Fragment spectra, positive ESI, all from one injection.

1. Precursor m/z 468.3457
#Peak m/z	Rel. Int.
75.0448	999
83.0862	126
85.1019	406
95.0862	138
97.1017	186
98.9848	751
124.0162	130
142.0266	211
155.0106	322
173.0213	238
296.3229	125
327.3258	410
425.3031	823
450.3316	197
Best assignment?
Tentatively the lipid LPE O-18:0 (C23H50NO6P, [M+H]+). tR 9.7 min.
Fragment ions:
  75.0448 = C3H7O2+
  83.0862 = C6H11+
  85.1019 = C6H13+
  95.0862 = C7H11+
  97.1017 = C7H13+
  98.9848 = H4O4P+
  124.0162 = C2H7NO3P+
  142.0266 = C2H9NO4P+
  155.0106 = C3H8O5P+
  173.0213 = C3H10O6P+
  327.3258 = C21H43O2+
  425.3031 = C21H46O6P+

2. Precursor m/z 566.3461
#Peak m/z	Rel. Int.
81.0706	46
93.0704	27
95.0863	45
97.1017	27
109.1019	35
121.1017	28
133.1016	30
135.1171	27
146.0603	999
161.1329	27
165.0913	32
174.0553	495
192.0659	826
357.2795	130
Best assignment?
Likely formula C34H47NO6 ([M+H]+, ion C34H48NO6+). tR 9.6 min.
Fragment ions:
  81.0706 = C6H9+
  95.0863 = C7H11+
  146.0603 = C9H8NO+
  174.0553 = C10H8NO2+
  192.0659 = C10H10NO3+
  357.2795 = C24H37O2+
Ranked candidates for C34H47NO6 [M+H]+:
  CC(CCC(=O)O)C1CCC2C3C(O)CC4CC(OC(=O)CC5C(=O)Nc6ccccc65)CCC4(C)C3CCC12C (in silico), p=17%
  CC(CCC(=O)O)C1CCC2C3CC(O)C4CC(OC(=O)CC5C(=O)Nc6ccccc65)CCC4(C)C3CCC12C (in silico), p=5%
  none of these, p=78%

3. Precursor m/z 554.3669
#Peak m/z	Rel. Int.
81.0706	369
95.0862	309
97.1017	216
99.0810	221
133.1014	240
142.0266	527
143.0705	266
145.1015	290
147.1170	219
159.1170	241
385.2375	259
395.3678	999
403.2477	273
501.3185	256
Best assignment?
Best ion formula, uncertain: C30H52NO8+. A better scan would help confirm this. tR 9.6 min.
Fragment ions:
  81.0706 = C6H9+
  95.0862 = C7H11+
  97.1017 = C7H13+
  99.0810 = C6H11O+
  133.1014 = C10H13+
  142.0266 = C6H6O4+•
  143.0705 = C7H11O3+
  145.1015 = C11H13+
  147.1170 = C11H15+
  159.1170 = C12H15+
  395.3678 = C29H47+

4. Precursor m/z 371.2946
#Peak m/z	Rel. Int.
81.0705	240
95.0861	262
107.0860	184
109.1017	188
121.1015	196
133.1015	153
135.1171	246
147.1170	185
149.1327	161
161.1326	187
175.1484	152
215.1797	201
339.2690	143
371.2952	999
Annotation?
[M+H-2H2O]+ of C25H42O4; probably Methyl Deoxycholate, COC(=O)CCC(C)C1CCC2C3CCC4CC(O)CCC4(C)C3CC(O)C12C or a near isomer. Likely class: Steroids and steroid derivatives. tR 9.6 min.
Fragment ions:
  81.0705 = C6H9+
  95.0861 = C7H11+
  107.0860 = C8H11+
  109.1017 = C8H13+
  121.1015 = C9H13+
  133.1015 = C10H13+
  135.1171 = C10H15+
  147.1170 = C11H15+
  149.1327 = C11H17+
  161.1326 = C12H17+
  175.1484 = C13H19+
  215.1797 = C16H23+
  339.2690 = C24H35O+
  371.2952 = C25H39O2+ (precursor)
Ranked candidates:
  Methyl Deoxycholate, COC(=O)CCC(C)C1CCC2C3CCC4CC(O)CCC4(C)C3CC(O)C12C as [M+H-2H2O]+, p=36%
  COC(=O)CCC(C)C1CCC2C3C(O)CC4CC(O)CCC4(C)C3CCC12C as [M+H-2H2O]+, p=6%
  COC(=O)CCC(C)C1CCC2C3CCC4C=CCCC4(C)C3CC(O)C12C as [M+H-H2O]+, p=5%
  COC(=O)CCC(C)C1CCC2C3CCC4CC(O)CCC4(C)C3C(O)CC12C as [M+H-2H2O]+, p=5%
  CC(CCC(=O)O)C1(C)CCC2C3C(O)CC4CC(O)CCC4(C)C3CCC21C as [M+H-2H2O]+, p=3%
  none of these, p=45%

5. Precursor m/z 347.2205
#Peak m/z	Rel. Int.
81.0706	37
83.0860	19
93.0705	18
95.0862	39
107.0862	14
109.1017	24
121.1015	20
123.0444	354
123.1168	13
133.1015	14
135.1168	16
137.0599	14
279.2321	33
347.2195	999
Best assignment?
Best ion formula, uncertain: C19H32NaO4+. A better scan would help confirm this. tR 9.9 min.
Fragment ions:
  81.0706 = C6H9+
  83.0860 = C6H11+
  93.0705 = C7H9+
  95.0862 = C7H11+
  109.1017 = C8H13+
  121.1015 = C9H13+
  123.0444 = C7H7O2+
  135.1168 = C10H15+
  279.2321 = C18H31O2+
  347.2195 = C19H32NaO4+ (precursor)
Ranked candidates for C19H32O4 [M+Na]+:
  Protolichesterinic acid, C=C1C(=O)OC(CCCCCCCCCCCCC)C1C(=O)O, p=13%
  none of these, p=87%

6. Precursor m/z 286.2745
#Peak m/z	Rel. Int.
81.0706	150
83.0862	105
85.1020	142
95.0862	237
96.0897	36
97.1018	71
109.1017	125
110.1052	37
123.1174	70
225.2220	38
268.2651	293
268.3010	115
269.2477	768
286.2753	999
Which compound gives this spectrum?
[M+H]+ of C17H35NO2; probably Pentadecanoyl Ethanolamide, CCCCCCCCCCCCCCC(=O)NCCO or a near isomer. tR 9.7 min.
Fragment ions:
  81.0706 = C6H9+
  83.0862 = C6H11+
  85.1020 = C6H13+
  95.0862 = C7H11+
  97.1018 = C7H13+
  109.1017 = C8H13+
  123.1174 = C9H15+
  225.2220 = C15H29O+
  268.2651 = C17H34NO+
  269.2477 = C17H33O2+
  286.2753 = C17H36NO2+ (precursor)
Ranked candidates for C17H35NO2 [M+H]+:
  Pentadecanoyl Ethanolamide, CCCCCCCCCCCCCCC(=O)NCCO, p=10%
  none of these, p=90%

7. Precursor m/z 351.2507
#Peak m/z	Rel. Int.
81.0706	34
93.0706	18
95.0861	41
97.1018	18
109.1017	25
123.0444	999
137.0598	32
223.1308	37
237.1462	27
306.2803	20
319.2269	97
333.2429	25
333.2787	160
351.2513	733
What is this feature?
Fragments with one fitting formula: 123.0444 C7H7O2+. Candidate ion formulas, none certain: C19H36NaO4+ 0.14. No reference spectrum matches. tR 9.7 min.

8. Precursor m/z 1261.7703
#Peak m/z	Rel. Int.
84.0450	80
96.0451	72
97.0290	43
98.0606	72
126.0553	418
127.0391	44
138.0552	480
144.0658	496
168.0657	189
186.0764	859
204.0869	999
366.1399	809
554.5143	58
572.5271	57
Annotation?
Fragments with one fitting formula: 144.0658 C6H10NO3+, 138.0552 C7H8NO2+, 126.0553 C6H8NO2+, 98.0606 C5H8NO+, 96.0451 C5H6NO+, 84.0450 C4H6NO+. Formula: undetermined. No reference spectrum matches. tR 9.8 min.

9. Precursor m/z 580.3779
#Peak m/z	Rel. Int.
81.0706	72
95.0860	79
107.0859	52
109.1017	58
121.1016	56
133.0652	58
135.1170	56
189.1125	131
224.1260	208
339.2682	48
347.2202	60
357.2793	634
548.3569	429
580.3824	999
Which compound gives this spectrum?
Fragments with one fitting formula: 135.1170 C10H15+, 121.1016 C9H13+, 109.1017 C8H13+, 107.0859 C8H11+, 95.0860 C7H11+, 81.0706 C6H9+. Formula: undetermined. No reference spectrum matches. tR 9.8 min.

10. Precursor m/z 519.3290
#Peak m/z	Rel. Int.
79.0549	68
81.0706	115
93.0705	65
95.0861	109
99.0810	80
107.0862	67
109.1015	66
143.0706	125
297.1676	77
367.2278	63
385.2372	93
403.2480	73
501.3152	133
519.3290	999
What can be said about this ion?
Fragments with one fitting formula: 143.0706 C7H11O3+, 109.1015 C8H13+, 107.0862 C8H11+, 99.0810 C6H11O+, 95.0861 C7H11+, 93.0705 C7H9+, 81.0706 C6H9+, 79.0549 C6H7+. Formula: undetermined. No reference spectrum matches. tR 9.6 min.

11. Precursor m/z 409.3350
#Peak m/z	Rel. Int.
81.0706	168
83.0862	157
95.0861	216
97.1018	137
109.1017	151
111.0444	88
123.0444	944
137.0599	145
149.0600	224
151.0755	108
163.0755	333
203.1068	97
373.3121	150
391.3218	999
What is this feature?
Fragments with one fitting formula: 123.0444 C7H7O2+, 111.0444 C6H7O2+, 109.1017 C8H13+, 97.1018 C7H13+, 95.0861 C7H11+, 83.0862 C6H11+, 81.0706 C6H9+. Formula: undetermined. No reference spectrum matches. tR 9.7 min.

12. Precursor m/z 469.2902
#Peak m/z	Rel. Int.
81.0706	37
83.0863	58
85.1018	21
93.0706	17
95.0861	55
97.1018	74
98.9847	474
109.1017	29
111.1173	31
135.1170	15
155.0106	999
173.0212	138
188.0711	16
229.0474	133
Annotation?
Tentatively the lipid LPG O-16:1 (C22H45O8P, [M+H]+). tR 9.7 min.
Fragment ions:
  83.0863 = C6H11+
  95.0861 = C7H11+
  97.1018 = C7H13+
  98.9847 = H4O4P+
  155.0106 = C3H8O5P+
  173.0212 = C3H10O6P+
  229.0474 = C6H14O7P+

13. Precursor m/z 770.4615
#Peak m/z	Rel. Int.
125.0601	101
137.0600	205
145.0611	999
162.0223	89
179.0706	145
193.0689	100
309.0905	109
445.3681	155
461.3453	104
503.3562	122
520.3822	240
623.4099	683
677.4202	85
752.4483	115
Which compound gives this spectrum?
Fragments with one fitting formula: 145.0611 C5H9N2O3+, 125.0601 C7H9O2+. Formula: undetermined. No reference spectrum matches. tR 9.5 min.

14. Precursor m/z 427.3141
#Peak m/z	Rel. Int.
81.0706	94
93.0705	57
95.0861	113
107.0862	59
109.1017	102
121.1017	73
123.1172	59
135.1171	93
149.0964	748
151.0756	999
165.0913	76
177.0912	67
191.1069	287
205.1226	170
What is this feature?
Fragments with one fitting formula: 149.0964 C10H13O+, 135.1171 C10H15+, 123.1172 C9H15+, 121.1017 C9H13+, 109.1017 C8H13+, 107.0862 C8H11+, 95.0861 C7H11+, 93.0705 C7H9+, 81.0706 C6H9+. Formula: undetermined. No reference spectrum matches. tR 9.8 min.

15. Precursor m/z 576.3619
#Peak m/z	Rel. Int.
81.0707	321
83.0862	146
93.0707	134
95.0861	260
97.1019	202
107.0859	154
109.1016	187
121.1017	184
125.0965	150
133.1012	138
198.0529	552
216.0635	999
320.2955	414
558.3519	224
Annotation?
Mass differences fit H2O to 558.3519. Fragments with one fitting formula: 133.1012 C10H13+, 125.0965 C8H13O+, 121.1017 C9H13+, 109.1016 C8H13+, 107.0859 C8H11+, 97.1019 C7H13+, 95.0861 C7H11+, 93.0707 C7H9+, 83.0862 C6H11+, 81.0707 C6H9+. Candidate ion formulas, none certain: C27H56NNaO8P+ 0.21. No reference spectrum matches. tR 9.6 min.

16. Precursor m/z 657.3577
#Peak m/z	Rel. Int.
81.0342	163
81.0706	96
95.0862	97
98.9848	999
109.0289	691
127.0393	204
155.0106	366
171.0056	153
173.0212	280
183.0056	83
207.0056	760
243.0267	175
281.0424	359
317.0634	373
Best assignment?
Fragments with one fitting formula: 127.0393 C6H7O3+, 109.0289 C6H5O2+, 95.0862 C7H11+, 81.0706 C6H9+, 81.0342 C5H5O+. Formula: undetermined. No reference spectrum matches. tR 9.7 min.

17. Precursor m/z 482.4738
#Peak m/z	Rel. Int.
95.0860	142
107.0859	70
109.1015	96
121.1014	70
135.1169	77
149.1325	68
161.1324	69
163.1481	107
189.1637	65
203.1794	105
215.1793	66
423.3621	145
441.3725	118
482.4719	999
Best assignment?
Fragments with one fitting formula: 163.1481 C12H19+, 161.1324 C12H17+, 149.1325 C11H17+, 135.1169 C10H15+, 121.1014 C9H13+, 109.1015 C8H13+, 107.0859 C8H11+, 95.0860 C7H11+. Formula: undetermined. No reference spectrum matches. tR 9.8 min.

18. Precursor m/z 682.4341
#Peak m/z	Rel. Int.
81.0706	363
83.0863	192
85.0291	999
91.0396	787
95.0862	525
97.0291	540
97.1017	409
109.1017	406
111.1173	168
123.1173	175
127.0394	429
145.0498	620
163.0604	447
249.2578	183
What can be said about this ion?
Best ion formula, uncertain: C33H64NO13+. A better scan would help confirm this. tR 9.6 min.
Fragment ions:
  81.0706 = C6H9+
  83.0863 = C6H11+
  85.0291 = C4H5O2+
  91.0396 = C3H7O3+
  95.0862 = C7H11+
  97.0291 = C5H5O2+
  97.1017 = C7H13+
  109.1017 = C8H13+
  111.1173 = C8H15+
  123.1173 = C9H15+
  127.0394 = C6H7O3+
  145.0498 = C6H9O4+
  163.0604 = C6H11O5+
  249.2578 = C18H33+

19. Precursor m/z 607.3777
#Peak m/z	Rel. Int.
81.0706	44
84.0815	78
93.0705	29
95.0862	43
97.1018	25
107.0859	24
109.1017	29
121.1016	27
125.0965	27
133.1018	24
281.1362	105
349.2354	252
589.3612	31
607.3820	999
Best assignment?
Fragments with one fitting formula: 133.1018 C10H13+, 125.0965 C8H13O+, 121.1016 C9H13+, 109.1017 C8H13+, 107.0859 C8H11+, 97.1018 C7H13+, 95.0862 C7H11+, 93.0705 C7H9+, 84.0815 C5H10N+, 81.0706 C6H9+. Formula: undetermined. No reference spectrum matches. tR 9.5 min.

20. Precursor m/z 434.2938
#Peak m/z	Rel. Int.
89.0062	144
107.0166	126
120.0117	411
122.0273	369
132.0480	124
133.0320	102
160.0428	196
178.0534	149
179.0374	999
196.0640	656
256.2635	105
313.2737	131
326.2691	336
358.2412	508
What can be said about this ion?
Tentatively CCCCCCCCCCCCCCCC(=O)NC(CSCC(O)CO)C(=O)O or a related isomer (C22H43NO5S, [M+H]+). Likely class: Carboxylic acids and derivatives. tR 9.6 min.
Fragment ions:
  89.0062 = C3H5OS+
  107.0166 = C3H7O2S+
  120.0117 = C3H6NO2S+
  122.0273 = C3H8NO2S+
  132.0480 = C5H10NOS+
  133.0320 = C5H9O2S+
  160.0428 = C6H10NO2S+
  178.0534 = C6H12NO3S+
  179.0374 = C6H11O4S+
  196.0640 = C6H14NO4S+
  256.2635 = C16H34NO+
  313.2737 = C19H37O3+
  326.2691 = C19H36NO3+
  358.2412 = C19H36NO3S+
Ranked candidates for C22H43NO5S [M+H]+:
  CCCCCCCCCCCCCCCC(=O)NC(CSCC(O)CO)C(=O)O, p=51%
  CCCCCCCCCCCCCCCC(=O)NC(CSC(CO)CO)C(=O)O, p=9%
  none of these, p=40%

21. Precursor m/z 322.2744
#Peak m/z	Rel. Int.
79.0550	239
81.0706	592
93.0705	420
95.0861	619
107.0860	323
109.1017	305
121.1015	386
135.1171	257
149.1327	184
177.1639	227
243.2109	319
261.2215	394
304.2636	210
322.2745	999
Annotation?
Tentatively the lipid NAE 18:3 (C20H35NO2, [M+H]+). tR 9.6 min.
Fragment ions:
  79.0550 = C6H7+
  81.0706 = C6H9+
  93.0705 = C7H9+
  95.0861 = C7H11+
  107.0860 = C8H11+
  109.1017 = C8H13+
  121.1015 = C9H13+
  135.1171 = C10H15+
  149.1327 = C11H17+
  177.1639 = C13H21+
  243.2109 = C18H27+
  261.2215 = C18H29O+
  304.2636 = C20H34NO+
  322.2745 = C20H36NO2+ (precursor)

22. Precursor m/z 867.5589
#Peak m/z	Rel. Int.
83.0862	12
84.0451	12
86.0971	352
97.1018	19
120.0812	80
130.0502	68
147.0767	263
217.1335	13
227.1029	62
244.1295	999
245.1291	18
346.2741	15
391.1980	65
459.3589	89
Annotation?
Fragments with one fitting formula: 147.0767 C5H11N2O3+, 130.0502 C5H8NO3+, 120.0812 C8H10N+, 86.0971 C5H12N+. Formula: undetermined. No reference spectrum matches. tR 9.7 min.

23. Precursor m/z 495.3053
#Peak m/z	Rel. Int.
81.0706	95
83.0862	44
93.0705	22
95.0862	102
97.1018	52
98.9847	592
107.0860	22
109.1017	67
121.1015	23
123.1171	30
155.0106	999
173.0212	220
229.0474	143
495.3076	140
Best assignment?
Fragments with one fitting formula: 109.1017 C8H13+, 97.1018 C7H13+, 95.0862 C7H11+, 81.0706 C6H9+. Formula: undetermined. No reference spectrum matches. tR 9.8 min.

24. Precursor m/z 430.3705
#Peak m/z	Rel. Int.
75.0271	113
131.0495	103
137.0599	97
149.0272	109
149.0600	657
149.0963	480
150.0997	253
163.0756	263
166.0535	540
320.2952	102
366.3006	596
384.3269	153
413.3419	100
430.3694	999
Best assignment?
Fragments with one fitting formula: 149.0963 C10H13O+. Formula: undetermined. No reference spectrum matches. tR 9.7 min.

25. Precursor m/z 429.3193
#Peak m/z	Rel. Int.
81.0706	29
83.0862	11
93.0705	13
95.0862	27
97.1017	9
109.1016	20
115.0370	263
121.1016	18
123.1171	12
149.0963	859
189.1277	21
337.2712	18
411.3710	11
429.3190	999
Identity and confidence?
Likely formula C22H46O6 ([M+Na]+, ion C22H46NaO6+). tR 9.7 min.
Fragment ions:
  115.0370 = C3H8NaO3+
  149.0963 = C10H13O+
  429.3190 = C22H46NaO6+ (precursor)

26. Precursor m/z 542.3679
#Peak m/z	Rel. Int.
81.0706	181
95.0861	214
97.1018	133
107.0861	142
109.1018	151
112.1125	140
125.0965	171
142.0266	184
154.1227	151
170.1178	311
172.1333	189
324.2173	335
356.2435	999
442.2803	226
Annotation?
Fragments with one fitting formula: 125.0965 C8H13O+, 112.1125 C7H14N+, 109.1018 C8H13+, 107.0861 C8H11+, 97.1018 C7H13+, 95.0861 C7H11+, 81.0706 C6H9+. Candidate ion formulas, none certain: C29H52NO8+ 0.39. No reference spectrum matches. tR 9.8 min.

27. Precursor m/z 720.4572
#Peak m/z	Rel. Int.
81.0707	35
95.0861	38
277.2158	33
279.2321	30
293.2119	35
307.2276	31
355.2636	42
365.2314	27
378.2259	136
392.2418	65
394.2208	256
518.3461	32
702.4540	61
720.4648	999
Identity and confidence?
Fragments with one fitting formula: 95.0861 C7H11+, 81.0707 C6H9+. Formula: undetermined. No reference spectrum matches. tR 9.9 min.

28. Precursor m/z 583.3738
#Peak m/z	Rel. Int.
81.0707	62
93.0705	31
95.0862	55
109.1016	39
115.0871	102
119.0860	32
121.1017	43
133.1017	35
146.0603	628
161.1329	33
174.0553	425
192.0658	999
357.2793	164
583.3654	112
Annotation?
Likely formula C34H47NO6 ([M+NH4]+, ion C34H51N2O6+). Likely class: Steroids and steroid derivatives. tR 9.6 min.
Fragment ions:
  81.0707 = C6H9+
  95.0862 = C7H11+
  115.0871 = C5H11N2O+
  121.1017 = C9H13+
  146.0603 = C9H8NO+
  174.0553 = C10H8NO2+
  192.0658 = C10H10NO3+
  357.2793 = C24H37O2+
Ranked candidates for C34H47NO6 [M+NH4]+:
  CC(CCC(=O)O)C1CCC2C3C(O)CC4CC(OC(=O)CC5C(=O)Nc6ccccc65)CCC4(C)C3CCC12C (in silico), p=13%
  CC(CCC(=O)O)C1CCC2C3CC(O)C4CC(OC(=O)CC5C(=O)Nc6ccccc65)CCC4(C)C3CCC12C (in silico), p=7%
  none of these, p=80%

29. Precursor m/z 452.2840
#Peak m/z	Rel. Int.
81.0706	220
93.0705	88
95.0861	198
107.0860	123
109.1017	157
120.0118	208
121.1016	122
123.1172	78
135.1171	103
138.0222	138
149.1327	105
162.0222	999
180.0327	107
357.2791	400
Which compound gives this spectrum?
Likely formula C25H41NO4S ([M+H]+, ion C25H42NO4S+). tR 9.6 min.
Fragment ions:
  81.0706 = C6H9+
  93.0705 = C7H9+
  95.0861 = C7H11+
  107.0860 = C8H11+
  109.1017 = C8H13+
  120.0118 = C3H6NO2S+
  121.1016 = C9H13+
  123.1172 = C9H15+
  135.1171 = C10H15+
  138.0222 = C3H8NO3S+
  149.1327 = C11H17+
  162.0222 = C5H8NO3S+
  180.0327 = C5H10NO4S+
  357.2791 = C24H37O2+
Ranked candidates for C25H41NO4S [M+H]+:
  CC(=O)NC(CS(=O)CC=C(C)CCC=C(C)CCC=C(C)CCC=C(C)C)C(=O)O, p=52%
  none of these, p=48%

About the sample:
Species: Mus musculus
Mass spectrometer: Q Exactive
Study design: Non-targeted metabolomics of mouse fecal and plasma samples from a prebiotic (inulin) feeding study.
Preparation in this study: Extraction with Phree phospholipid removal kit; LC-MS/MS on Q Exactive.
Extract: Phree phospholipid removal kit
Treatment: inulin prebiotic
Material: feces
Dataset: Plasma and Fecal Samples
